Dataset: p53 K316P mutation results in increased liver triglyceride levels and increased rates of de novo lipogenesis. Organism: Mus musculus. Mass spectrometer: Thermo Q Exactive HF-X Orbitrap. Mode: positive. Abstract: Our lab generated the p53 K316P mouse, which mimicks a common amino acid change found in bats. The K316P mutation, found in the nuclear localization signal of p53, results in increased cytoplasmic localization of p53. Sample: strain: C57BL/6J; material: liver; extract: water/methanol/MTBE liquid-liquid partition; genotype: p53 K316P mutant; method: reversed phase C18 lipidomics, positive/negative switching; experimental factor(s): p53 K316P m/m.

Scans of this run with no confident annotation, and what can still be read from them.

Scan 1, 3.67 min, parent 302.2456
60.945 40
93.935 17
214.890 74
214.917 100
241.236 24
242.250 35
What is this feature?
Ion formula C18H33NNaO+; adduct and structure open. This ion alone may not settle the call.

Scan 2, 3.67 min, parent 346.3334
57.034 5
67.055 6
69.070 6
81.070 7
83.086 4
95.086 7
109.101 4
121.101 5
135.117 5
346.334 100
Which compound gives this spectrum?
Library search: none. Formula: undetermined. Low-mass fragments fit 135.117 C10H15+, 121.101 C9H13+, 109.101 C8H13+, 95.086 C7H11+, 83.086 C6H11+, 81.070 C6H9+, 69.070 C5H9+, 67.055 C5H7+, 57.034 C3H5O+.

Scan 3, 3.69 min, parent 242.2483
88.076 5 C4H10NO+ loss of C11H22
142.159 18 C9H20N+ loss of C6H12O
184.207 7 C12H26N+ loss of C3H6O
186.222 13 C12H28N+ loss of C3H4O
215.005 5
242.249 100 precursor
Annotation?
C15H32NO+; most likely C15H31NO as [M+H]+. No structure assigned. (p = 0.82) The spectrum may be mixed.

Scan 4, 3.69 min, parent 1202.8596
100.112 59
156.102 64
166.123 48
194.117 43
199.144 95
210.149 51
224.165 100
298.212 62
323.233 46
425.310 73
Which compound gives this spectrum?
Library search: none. Formula: undetermined. Low-mass fragments fit 100.112 C6H14N+.

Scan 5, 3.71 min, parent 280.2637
69.071 27 C5H9+
81.070 38 C6H9+ loss of C12H25NO
83.086 33 C6H11+ loss of C12H23NO
95.086 56 C7H11+ loss of C11H23NO
97.102 25 C7H13+ loss of C11H21NO
109.101 38 C8H13+ loss of C10H21NO
123.117 25 C9H15+ loss of C9H19NO
245.226 73 C18H29+ loss of H2O + NH3
263.237 79
280.263 100 precursor
Which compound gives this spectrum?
Ion formula C18H34NO+; adduct and structure open. (p = 0.97)

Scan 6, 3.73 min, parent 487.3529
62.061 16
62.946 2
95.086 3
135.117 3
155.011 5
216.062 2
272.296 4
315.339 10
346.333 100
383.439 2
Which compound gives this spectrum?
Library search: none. Ranked ion formulas (unconfirmed): C29H47N2O4+ (score 0.73, explains 71%). The first would be C29H46N2O4 as [M+H]+. Under C29H47N2O4+: fragment formulas: 272.296 C17H38NO+, 62.061 C2H8NO+.

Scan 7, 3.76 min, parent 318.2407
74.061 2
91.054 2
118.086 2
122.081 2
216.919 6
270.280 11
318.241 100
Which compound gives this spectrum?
Ion formula C18H33NNaO2+; adduct and structure open. This ion alone may not settle the call.

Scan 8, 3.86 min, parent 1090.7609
100.112 55 C6H14N+
114.092 39 C6H12NO+
142.086 75 C7H12NO2+
156.102 49 C8H14NO2+
199.144 68 C10H19N2O2+
214.779 35
224.164 100
298.212 33
397.282 31
425.312 50
What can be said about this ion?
C55H100N11O11+; most likely C55H99N11O11 as [M+H]+. No structure assigned. (p = 0.78).
Possible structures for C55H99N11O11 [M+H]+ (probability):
  CCC1NC(=O)CN(C)C(=O)C(C(C)C)N(C)C(=O)C(CC(C)C)N(C)C(=O)C(CC(C)C)N(C)C(=O)C(C)NC(=O)C(C)NC(=O)C(CC(C)C)N(C)C(=O)C(C(C)C)NC(=O)C(CC(C)C)N(C)C(=O)CN(C)C1=O: 17%
  other: 83%

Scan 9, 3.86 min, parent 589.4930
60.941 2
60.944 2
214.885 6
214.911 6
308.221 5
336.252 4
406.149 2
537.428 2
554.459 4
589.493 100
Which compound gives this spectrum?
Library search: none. Formula: undetermined. Neutral losses: H2O + NH3 to 554.459.

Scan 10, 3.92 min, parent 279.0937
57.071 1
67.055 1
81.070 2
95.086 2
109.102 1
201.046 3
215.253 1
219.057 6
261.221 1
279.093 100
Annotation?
Ion formula C18H16OP+; adduct and structure open.

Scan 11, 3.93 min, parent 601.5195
67.055 56 C5H7+
69.070 38 C5H9+
81.070 92 C6H9+
83.086 39 C6H11+
89.060 53
95.086 77 C7H11+
109.102 45 C8H13+
121.102 32 C9H13+
214.866 81
601.525 100 precursor
Best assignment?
Tentative composition C39H69O4+.

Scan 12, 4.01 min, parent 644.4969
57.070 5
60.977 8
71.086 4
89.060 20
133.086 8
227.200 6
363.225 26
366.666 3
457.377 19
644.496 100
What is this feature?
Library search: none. Formula: undetermined. Low-mass fragments fit 89.060 C4H9O2+, 71.086 C5H11+, 57.070 C4H9+.

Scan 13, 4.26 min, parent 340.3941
57.071 1 C4H9+
60.081 1 C3H10N+
302.202 1
334.012 1
340.394 100 precursor
What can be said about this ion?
Tentative composition C23H50N+. (p = 0.53).
Possible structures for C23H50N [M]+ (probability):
  Eicosyltrimethylammonium, CCCCCCCCCCCCCCCCCCCC[N+](C)(C)C: 30%
  other: 70%

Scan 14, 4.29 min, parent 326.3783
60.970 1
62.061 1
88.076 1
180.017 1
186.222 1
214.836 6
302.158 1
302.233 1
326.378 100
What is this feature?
Tentative composition C22H48N+.

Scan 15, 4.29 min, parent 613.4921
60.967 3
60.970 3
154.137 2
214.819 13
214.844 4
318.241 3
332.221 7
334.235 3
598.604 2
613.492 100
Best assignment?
Tentative composition C36H66N2NaO4+. This ion alone may not settle the call.

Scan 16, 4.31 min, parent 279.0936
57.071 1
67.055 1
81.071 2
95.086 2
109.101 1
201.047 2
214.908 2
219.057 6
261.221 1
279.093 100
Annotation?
Ion formula C18H16OP+; adduct and structure open.

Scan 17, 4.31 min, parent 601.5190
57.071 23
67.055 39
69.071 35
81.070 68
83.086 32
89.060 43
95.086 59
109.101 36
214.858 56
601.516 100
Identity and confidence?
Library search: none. Formula: undetermined. Low-mass fragments fit 109.101 C8H13+, 95.086 C7H11+, 89.060 C4H9O2+, 83.086 C6H11+, 81.070 C6H9+, 69.071 C5H9+, 67.055 C5H7+, 57.071 C4H9+.

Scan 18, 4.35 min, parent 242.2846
142.159 3 C9H20N+ loss of C7H16
184.206 1 C12H26N+ loss of C4H10
186.222 2 C12H28N+ loss of C4H8
242.285 100 precursor
What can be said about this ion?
[M]+ of C16H36N; probably Tetrabutylammonium, CCCC[N+](CCCC)(CCCC)CCCC or a near isomer. Class: Organonitrogen compounds. (p = 0.88).
Possible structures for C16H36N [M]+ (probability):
  Tetrabutylammonium, CCCC[N+](CCCC)(CCCC)CCCC: 48%
  other: 52%

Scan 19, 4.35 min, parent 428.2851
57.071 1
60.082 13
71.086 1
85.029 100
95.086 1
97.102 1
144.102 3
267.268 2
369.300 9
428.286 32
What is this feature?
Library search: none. Ranked ion formulas (unconfirmed): C19H42NO9+ (score 0.74, explains 82%). Low-mass fragments fit 85.029 C4H5O2+, 60.082 C3H10N+. The spectrum may be mixed.

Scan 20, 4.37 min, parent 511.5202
60.968 6
89.060 4
184.073 4
213.892 3
214.835 23
241.948 3
256.264 100 C16H34NO+
268.264 3
302.205 5
458.684 3
Annotation?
Ion formula C32H67N2O2+; adduct and structure open. A better scan would help confirm this. (p = 0.97)

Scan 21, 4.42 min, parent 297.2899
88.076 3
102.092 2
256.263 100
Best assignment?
Tentative composition C18H37N2O+.

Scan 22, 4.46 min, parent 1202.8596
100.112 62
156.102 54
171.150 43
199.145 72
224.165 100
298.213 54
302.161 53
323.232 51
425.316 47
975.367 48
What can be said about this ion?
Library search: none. Formula: undetermined. Low-mass fragments fit 171.150 C9H19N2O+, 100.112 C6H14N+.

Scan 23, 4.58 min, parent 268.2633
57.070 1 C4H9+
69.070 1 C5H9+ loss of C12H25NO
71.086 1 C5H11+ loss of C12H23NO
83.086 2 C6H11+ loss of C11H23NO
88.076 2 C4H10NO+ loss of C13H24
95.086 1 C7H11+ loss of C10H23NO
97.102 1 C7H13+ loss of C10H21NO
102.092 1 C5H12NO+ loss of C12H22
212.120 1
268.263 100 precursor
Annotation?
Ion formula C17H34NO+; adduct and structure open. A better scan would help confirm this. (p = 0.95)

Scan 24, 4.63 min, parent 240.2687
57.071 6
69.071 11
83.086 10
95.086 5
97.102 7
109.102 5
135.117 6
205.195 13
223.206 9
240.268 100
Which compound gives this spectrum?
C16H34N+; most likely C16H33N as [M+H]+. No structure assigned. The spectrum may be mixed.

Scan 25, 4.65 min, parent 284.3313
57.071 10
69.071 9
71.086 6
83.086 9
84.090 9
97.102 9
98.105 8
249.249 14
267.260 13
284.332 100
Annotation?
Ion formula C19H42N+; adduct and structure open. A better scan would help confirm this. The spectrum may be mixed.

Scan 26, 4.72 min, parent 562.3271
60.081 2
60.916 2
86.097 22 C5H12N+
104.107 100 C5H14NO+
214.978 2
215.003 5
222.024 3
487.280 2
503.254 23 C23H45KO7P+ loss of C3H9N
522.266 2
What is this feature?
Tentatively the lipid LPC 18:0 (C26H54NO7P, [M+K]+). (p = 0.56)

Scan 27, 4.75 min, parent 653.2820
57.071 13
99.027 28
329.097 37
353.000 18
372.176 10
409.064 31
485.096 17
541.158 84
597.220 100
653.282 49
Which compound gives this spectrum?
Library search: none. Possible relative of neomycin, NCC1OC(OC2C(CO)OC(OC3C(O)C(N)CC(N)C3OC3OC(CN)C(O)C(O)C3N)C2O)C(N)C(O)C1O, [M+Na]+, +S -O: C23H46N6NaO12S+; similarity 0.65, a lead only. Formula: undetermined. Neutral losses: C4H8 to 597.220. Low-mass fragments fit 57.071 C4H9+.

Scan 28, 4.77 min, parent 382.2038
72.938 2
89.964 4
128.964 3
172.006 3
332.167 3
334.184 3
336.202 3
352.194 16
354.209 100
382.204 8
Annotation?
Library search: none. Formula: undetermined. Neutral losses: CO to 354.209, CH2O to 352.194.

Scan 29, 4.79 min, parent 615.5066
89.060 2
133.087 1
217.967 1
318.241 6 C18H33NNaO2+
320.258 1 C18H35NNaO2+
334.171 1
334.235 15 C18H33NNaO3+
336.252 2 C18H35NNaO3+
615.508 100 precursor
What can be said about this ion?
Tentative composition C36H68N2NaO4+. (p = 0.65).
Possible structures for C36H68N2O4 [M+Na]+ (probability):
  CCCCCCCCC=CCCCCCCCC(=O)NOONC(=O)CCCCCCCC=CCCCCCCCC (in silico): 16%
  other: 84%

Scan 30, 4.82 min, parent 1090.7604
100.113 58 C6H14N+
114.092 43 C6H12NO+
128.107 36 C7H14NO+
142.086 85 C7H12NO2+
156.102 54 C8H14NO2+
199.144 73 C10H19N2O2+
224.164 100 C11H20N4O+•
298.212 43 C13H26N6O2+•
425.312 55
694.487 35
What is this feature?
C55H100N11O11+; most likely C55H99N11O11 as [M+H]+. No structure assigned. (p = 0.78).
Possible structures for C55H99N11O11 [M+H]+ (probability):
  CCC1NC(=O)CN(C)C(=O)C(C(C)C)N(C)C(=O)C(CC(C)C)N(C)C(=O)C(CC(C)C)N(C)C(=O)C(C)NC(=O)C(C)NC(=O)C(CC(C)C)N(C)C(=O)C(C(C)C)NC(=O)C(CC(C)C)N(C)C(=O)CN(C)C1=O: 17%
  other: 83%
